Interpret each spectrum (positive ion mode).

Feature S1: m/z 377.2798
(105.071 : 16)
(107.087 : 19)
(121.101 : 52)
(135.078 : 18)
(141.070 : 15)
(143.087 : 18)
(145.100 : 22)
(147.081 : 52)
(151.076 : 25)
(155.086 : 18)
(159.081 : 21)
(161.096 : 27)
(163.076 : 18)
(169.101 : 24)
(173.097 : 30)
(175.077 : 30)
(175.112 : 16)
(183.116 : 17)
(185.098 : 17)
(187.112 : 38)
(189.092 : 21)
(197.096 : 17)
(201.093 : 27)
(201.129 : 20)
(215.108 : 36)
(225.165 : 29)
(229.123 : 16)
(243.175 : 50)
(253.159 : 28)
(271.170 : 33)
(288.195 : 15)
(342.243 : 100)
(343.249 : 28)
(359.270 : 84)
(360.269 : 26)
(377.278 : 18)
C22H37N2O3+; most likely C22H36N2O3 as [M+H]+. No structure assigned. Retention time: 5.1 min.
Peak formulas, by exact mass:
107.087: C8H11+
141.070: C11H9+
143.087: C11H11+
147.081: C10H11O+
151.076: C9H11O2+
155.086: C12H11+
159.081: C11H11O+
161.096: C11H13O+
163.076: C10H11O2+
169.101: C13H13+
173.097: C12H13O+
175.112: C12H15O+
187.112: C13H15O+
189.092: C12H13O2+
197.096: C14H13O+
201.093: C13H13O2+
201.129: C14H17O+
243.175: C17H23O+
288.195: C18H26NO2+ (loss of C4H11NO)
342.243: C22H32NO2+ (loss of H2O + NH3)
359.270: C22H35N2O2+ (loss of H2O)
377.278: C22H37N2O3+ precursor

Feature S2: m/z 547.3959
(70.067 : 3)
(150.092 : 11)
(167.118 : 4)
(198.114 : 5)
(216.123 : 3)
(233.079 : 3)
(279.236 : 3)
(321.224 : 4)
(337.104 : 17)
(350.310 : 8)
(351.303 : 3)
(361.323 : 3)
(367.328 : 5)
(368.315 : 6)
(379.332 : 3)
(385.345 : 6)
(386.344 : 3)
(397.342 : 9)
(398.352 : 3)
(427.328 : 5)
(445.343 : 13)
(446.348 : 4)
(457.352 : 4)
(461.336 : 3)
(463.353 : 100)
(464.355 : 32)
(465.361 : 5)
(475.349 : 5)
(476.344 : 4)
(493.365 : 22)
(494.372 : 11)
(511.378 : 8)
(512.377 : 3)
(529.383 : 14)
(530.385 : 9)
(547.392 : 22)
C28H55N2O8+; most likely C28H54N2O8 as [M+H]+. No structure assigned. Retention time: 5.1 min.
Peak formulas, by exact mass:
150.092: C9H12NO+
198.114: C10H16NO3+
368.315: C22H42NO3+
385.345: C22H45N2O3+
397.342: C23H45N2O3+
445.343: C27H45N2O3+
463.353: C27H47N2O4+ (loss of CH8O4)
493.365: C28H49N2O5+ (loss of 3 H2O)
494.372: C25H52NO8+ (loss of C3H3N)
511.378: C28H51N2O6+ (loss of 2 H2O)
529.383: C28H53N2O7+ (loss of H2O)
547.392: C28H55N2O8+ precursor

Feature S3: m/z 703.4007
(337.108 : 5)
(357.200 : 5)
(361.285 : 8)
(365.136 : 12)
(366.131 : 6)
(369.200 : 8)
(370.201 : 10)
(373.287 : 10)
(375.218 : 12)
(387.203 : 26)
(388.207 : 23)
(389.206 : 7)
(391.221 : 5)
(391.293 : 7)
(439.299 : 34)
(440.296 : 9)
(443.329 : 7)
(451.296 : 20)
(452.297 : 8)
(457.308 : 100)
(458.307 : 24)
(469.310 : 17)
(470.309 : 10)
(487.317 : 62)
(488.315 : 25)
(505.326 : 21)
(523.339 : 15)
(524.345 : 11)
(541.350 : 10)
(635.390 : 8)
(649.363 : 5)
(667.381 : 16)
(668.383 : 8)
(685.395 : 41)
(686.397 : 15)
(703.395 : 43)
Precursor loses 2 H2O to 667.381, C6H12O6 to 523.339. Retention time: 5.2 min.

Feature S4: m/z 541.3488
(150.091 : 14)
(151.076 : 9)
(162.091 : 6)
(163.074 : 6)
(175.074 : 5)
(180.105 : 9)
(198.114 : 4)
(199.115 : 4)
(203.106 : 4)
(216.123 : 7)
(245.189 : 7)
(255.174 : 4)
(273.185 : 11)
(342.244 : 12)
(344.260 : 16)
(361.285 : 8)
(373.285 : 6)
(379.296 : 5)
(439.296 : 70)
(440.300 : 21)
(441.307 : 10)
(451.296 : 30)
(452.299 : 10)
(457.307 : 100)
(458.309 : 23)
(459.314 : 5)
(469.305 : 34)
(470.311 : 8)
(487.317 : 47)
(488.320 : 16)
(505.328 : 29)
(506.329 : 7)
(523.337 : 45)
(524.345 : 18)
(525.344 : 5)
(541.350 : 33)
C28H49N2O8+; most likely C28H48N2O8 as [M+H]+. No structure assigned. Retention time: 5.2 min.
Peak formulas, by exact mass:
150.091: C9H12NO+
151.076: C9H11O2+
162.091: C10H12NO+
203.106: C13H15O2+
216.123: C10H18NO4+
273.185: C18H25O2+
344.260: C22H34NO2+
361.285: C22H37N2O2+
373.285: C23H37N2O2+
379.296: C22H39N2O3+
439.296: C27H39N2O3+
451.296: C28H39N2O3+ (loss of H10O5)
457.307: C27H41N2O4+ (loss of CH8O4)
487.317: C28H43N2O5+ (loss of 3 H2O)
505.328: C28H45N2O6+ (loss of 2 H2O)
523.337: C28H47N2O7+ (loss of H2O)
524.345: C28H48N2O7+•
541.350: C28H49N2O8+ precursor

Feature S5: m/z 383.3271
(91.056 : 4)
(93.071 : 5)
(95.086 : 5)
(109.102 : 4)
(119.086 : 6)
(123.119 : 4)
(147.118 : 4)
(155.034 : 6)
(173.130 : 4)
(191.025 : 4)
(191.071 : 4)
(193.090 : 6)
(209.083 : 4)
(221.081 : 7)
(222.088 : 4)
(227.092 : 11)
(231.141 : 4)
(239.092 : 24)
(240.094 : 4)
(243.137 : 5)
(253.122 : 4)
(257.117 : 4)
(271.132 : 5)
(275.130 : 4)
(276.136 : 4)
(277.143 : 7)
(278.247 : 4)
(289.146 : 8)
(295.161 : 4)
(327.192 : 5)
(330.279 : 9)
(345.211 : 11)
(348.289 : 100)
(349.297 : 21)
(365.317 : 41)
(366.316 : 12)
Best ion formula, uncertain: C22H43N2O3+. Retention time: 5.4 min.
Peak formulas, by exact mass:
93.071: C7H9+
95.086: C7H11+
109.102: C8H13+
119.086: C9H11+
330.279: C22H36NO+ (loss of 2 H2O + NH3)
348.289: C22H38NO2+ (loss of H2O + NH3)
365.317: C22H41N2O2+ (loss of H2O)

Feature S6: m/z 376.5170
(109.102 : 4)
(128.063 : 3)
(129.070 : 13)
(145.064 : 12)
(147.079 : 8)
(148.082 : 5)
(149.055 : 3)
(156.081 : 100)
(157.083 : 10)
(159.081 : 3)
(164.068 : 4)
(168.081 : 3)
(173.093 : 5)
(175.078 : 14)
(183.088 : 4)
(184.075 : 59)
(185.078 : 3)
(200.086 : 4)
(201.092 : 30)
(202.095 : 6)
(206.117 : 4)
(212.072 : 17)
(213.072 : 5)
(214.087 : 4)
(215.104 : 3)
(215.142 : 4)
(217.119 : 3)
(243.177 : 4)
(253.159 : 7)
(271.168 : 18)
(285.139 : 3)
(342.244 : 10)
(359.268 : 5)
By mass alone: 156.081 C11H10N+, 129.070 C10H9+. Retention time: 5.6 min.

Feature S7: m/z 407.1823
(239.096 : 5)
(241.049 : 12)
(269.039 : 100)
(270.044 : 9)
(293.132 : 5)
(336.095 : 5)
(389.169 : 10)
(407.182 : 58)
Formula candidates: C21H28FN2O3S+ 0.34. Retention time: 7.1 min.

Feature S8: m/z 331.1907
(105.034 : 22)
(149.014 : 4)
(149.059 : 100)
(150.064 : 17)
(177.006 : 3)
Best ion formula, uncertain: C18H28NaO4+. Retention time: 7.2 min.
Peak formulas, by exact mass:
105.034: C7H5O+
149.059: C9H9O2+
Candidates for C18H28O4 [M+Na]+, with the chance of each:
2-(2-heptoxyethoxy)ethyl benzoate, CCCCCCCOCCOCCOC(=O)c1ccccc1 (35%)
not listed (65%)

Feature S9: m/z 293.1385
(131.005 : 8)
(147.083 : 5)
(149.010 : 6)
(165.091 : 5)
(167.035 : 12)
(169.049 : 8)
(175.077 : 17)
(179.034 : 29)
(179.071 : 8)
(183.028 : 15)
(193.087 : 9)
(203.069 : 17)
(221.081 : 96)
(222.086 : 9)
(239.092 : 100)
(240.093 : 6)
Best ion formula, uncertain: C16H21O5+. Retention time: 7.7 min.
Peak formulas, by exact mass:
165.091: C10H13O2+
167.035: C8H7O4+
179.034: C9H7O4+
179.071: C10H11O3+
183.028: C8H7O5+
193.087: C11H13O3+
221.081: C12H13O4+ (loss of C4H8O)
239.092: C12H15O5+ (loss of C4H6)

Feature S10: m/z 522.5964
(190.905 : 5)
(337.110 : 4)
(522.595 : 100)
Best ion formula, uncertain: C36H76N+. This scan alone may not settle the call. Retention time: 10.4 min.

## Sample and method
Source given for the study: food fermentation metagenome
MS platform: maXis
Preparation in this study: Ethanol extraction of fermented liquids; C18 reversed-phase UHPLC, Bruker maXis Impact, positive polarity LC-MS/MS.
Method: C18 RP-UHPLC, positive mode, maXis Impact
Extract: ethanol
Title: GFOP - Food - Plate3 fermentedLQ
